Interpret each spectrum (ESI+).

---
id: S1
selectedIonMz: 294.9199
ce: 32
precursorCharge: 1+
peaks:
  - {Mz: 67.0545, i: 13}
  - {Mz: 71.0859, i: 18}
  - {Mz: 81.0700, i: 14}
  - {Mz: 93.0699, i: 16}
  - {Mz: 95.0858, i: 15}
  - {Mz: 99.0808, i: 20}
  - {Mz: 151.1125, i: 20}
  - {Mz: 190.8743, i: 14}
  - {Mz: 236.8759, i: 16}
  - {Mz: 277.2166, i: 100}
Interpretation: Reads as inorganic or metal-containing ion. A better scan would help confirm this. The spectrum may be mixed. Elutes at 756 s.

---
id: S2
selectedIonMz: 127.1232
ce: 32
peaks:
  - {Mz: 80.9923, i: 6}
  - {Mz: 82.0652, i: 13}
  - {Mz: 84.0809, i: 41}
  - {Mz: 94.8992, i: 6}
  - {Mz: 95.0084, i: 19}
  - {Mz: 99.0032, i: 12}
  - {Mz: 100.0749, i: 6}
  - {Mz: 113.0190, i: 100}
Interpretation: Best ion formula, uncertain: C7H15N2+. The call may need more than this one scan. Much of the strong signal is not assigned to this ion. The spectrum may be mixed. Elutes at 756 s.

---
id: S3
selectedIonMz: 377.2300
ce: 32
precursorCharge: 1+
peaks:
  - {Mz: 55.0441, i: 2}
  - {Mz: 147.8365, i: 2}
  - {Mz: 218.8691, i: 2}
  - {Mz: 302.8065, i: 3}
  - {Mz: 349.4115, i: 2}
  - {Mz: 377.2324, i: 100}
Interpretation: Best ion formula, uncertain: C20H34NaO5+. A better scan would help confirm this. Elutes at 757 s.

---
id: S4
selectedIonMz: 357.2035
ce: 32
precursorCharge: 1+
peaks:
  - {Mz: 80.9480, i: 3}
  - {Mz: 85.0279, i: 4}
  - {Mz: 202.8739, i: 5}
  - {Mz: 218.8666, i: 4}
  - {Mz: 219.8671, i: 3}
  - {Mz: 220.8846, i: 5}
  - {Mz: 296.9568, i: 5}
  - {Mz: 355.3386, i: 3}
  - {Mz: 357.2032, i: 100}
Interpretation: Best ion formula, uncertain: C20H30NaO4+. A better scan would help confirm this. Elutes at 757 s.

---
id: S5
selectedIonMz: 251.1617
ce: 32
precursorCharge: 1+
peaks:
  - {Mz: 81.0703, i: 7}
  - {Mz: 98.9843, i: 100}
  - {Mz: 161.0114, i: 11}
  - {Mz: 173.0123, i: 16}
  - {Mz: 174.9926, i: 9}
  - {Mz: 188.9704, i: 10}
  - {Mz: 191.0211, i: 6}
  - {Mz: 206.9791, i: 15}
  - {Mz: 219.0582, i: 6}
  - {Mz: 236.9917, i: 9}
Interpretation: Fragments with one fitting formula: 81.0703 C6H9+. No formula scored well. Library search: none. The spectrum may be mixed. Elutes at 757 s.

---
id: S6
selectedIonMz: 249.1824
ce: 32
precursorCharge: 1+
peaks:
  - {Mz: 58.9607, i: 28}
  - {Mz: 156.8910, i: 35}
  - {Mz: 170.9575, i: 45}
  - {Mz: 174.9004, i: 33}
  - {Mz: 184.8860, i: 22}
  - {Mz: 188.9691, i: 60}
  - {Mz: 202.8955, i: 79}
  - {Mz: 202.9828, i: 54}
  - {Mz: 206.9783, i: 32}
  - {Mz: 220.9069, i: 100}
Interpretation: Reads as inorganic or metal-containing ion. The spectrum may be mixed. Elutes at 757 s.

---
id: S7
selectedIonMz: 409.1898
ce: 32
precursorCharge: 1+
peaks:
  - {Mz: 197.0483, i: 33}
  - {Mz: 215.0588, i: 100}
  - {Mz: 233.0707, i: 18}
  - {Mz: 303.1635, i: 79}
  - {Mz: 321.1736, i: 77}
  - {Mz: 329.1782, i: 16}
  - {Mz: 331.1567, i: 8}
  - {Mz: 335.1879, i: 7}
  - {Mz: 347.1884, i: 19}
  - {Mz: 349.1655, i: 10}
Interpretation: No formula scored well. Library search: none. Elutes at 757 s.

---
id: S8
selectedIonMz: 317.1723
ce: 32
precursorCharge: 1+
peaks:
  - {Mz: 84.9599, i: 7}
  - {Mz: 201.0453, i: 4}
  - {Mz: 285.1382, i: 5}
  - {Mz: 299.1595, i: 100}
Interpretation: Best ion formula, uncertain: C17H26NaO4+. A better scan would help confirm this. The spectrum may be mixed. Elutes at 757 s.

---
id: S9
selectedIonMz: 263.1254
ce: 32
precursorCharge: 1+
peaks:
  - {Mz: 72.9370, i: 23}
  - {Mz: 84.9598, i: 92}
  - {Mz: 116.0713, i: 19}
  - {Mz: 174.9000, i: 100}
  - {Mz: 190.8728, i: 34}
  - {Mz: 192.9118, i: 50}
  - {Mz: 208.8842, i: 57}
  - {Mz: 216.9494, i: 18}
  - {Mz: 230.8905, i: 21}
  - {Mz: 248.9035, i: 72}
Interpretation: Reads as inorganic or metal-containing ion. The spectrum may be mixed. Elutes at 758 s.

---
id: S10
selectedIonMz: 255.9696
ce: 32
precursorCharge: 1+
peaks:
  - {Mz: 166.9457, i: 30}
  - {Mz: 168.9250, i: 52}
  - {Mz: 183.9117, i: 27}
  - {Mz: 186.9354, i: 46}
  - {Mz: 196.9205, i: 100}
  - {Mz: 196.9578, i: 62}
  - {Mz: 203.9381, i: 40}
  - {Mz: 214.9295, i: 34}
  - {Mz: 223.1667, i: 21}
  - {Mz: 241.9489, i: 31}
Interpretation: Reads as inorganic or metal-containing ion. The spectrum may be mixed. Elutes at 758 s.

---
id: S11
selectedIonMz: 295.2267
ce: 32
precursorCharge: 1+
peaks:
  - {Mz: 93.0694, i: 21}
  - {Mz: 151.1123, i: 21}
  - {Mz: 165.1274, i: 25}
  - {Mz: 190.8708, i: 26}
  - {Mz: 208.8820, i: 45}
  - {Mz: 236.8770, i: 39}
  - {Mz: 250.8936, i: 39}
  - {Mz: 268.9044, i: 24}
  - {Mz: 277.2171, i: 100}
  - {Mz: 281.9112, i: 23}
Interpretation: Losses from the precursor: H2O to 277.2171. Fragments with one fitting formula: 165.1274 C11H17O+, 151.1123 C10H15O+, 93.0694 C7H9+. No formula scored well. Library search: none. The spectrum may be mixed. Elutes at 758 s.

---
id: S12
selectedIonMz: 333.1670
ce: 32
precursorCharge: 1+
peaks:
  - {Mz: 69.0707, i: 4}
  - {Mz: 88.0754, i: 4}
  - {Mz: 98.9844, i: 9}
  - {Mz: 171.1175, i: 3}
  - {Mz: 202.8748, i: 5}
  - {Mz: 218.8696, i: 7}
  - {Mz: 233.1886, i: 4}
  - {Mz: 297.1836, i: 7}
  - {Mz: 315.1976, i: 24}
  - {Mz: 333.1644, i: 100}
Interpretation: Fragments with one fitting formula: 171.1175 C13H15+, 88.0754 C4H10NO+. No formula scored well. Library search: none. Elutes at 758 s.

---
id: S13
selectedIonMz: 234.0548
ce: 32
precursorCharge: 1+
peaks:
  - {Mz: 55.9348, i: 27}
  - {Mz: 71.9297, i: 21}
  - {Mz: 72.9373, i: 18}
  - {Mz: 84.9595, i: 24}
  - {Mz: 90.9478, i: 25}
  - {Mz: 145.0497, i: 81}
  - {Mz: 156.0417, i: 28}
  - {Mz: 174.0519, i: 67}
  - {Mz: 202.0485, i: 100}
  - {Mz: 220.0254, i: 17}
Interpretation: Fragments with one fitting formula: 145.0497 C6H9O4+. No formula scored well. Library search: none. The spectrum may be mixed. Elutes at 759 s.

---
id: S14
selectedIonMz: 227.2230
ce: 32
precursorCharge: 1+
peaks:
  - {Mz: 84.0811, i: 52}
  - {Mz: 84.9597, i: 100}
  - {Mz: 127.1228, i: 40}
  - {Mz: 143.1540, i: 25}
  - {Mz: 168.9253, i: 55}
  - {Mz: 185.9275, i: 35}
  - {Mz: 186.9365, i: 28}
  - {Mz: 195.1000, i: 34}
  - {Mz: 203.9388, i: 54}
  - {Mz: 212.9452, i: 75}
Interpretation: Best ion formula, uncertain: C12H27N4+. The call may need more than this one scan. Much of the strong signal is not assigned to this ion. The spectrum may be mixed. Elutes at 759 s.

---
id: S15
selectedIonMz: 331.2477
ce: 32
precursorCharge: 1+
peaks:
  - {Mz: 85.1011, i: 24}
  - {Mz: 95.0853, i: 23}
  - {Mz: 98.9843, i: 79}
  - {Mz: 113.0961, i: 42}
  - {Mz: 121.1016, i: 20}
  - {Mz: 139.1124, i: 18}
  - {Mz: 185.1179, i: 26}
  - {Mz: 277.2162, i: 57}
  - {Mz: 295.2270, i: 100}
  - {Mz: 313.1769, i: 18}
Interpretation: Likely formula C18H34O5 ([M+H]+, ion C18H35O5+). The spectrum may be mixed. Elutes at 759 s.
Peak assignments: 295.2270 C18H31O3+; 277.2162 C18H29O2+; 185.1179 C10H17O3+; 139.1124 C9H15O+; 121.1016 C9H13+; 113.0961 C7H13O+; 95.0853 C7H11+; 85.1011 C6H13+

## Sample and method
Source: Homo sapiens
Instrument: Thermo Q Exactive HF-X Orbitrap
Clinical group: low semen quality
Birth outcome: Live birth
Material: seminal plasma
Run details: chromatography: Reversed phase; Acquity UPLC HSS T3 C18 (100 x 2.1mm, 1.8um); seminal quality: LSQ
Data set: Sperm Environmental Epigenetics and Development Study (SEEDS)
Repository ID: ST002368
